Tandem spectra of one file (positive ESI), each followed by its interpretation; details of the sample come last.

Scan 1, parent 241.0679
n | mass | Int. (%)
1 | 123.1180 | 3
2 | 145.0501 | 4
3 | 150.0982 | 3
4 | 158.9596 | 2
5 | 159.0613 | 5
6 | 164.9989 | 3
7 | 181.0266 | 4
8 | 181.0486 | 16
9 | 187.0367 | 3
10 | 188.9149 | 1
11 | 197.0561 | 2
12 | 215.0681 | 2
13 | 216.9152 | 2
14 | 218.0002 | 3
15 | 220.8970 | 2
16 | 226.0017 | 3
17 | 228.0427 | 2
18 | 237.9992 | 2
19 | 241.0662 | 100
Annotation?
[M+Na]+ of C9H14O6; a weak lead is triacetin, CC(=O)OCC(COC(C)=O)OC(C)=O or something close to it. Elutes at 144 s.

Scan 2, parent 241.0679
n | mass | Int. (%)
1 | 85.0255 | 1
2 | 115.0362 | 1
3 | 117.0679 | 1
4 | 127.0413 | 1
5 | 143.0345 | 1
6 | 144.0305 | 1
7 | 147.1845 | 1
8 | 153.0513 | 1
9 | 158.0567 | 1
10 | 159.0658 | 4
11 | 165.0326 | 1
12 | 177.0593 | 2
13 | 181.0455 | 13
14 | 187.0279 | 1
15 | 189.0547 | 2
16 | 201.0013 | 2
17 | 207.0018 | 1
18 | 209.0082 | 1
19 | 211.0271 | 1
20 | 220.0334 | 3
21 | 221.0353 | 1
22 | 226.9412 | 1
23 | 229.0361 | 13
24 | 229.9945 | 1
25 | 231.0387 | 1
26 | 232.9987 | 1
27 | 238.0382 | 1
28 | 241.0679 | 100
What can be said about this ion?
[M+Na]+ of C9H14O6; best candidate, uncertain: triacetin, CC(=O)OCC(COC(C)=O)OC(C)=O. Elutes at 145 s.

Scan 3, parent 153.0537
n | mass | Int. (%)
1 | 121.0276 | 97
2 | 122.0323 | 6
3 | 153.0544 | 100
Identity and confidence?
C8H9O3+; most likely C8H8O3 as [M+H]+. No structure assigned. A better scan would help confirm this. Estimated probability 0.77. Elutes at 147 s.
Peaks: 121.0276 = C7H5O2+ (loss of CH4O) | 153.0544 = C8H9O3+ (precursor)
Possible structures for C8H8O3 [M+H]+ (probability): Methyl salicylate, COC(=O)c1ccccc1O, p=0.12 | methyl oxepine-4-carboxylate, COC(=O)C1=CC=COC=C1, p=0.07 | other, p=0.81

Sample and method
Species: Citrus sinensis
Mass spectrometer: maXis 4G
Study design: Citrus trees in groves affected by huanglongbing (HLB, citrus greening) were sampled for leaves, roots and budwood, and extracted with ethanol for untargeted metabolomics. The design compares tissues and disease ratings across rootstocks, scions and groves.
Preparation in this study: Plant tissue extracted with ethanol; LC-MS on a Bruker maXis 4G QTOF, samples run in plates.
Run details: hlb disease rating: 4.5; health: Sick; genotype: rootstock: 897 (Cleo x Flying Dragon Trifoliate); material: Budwood; strain: Ruby Red
Dataset: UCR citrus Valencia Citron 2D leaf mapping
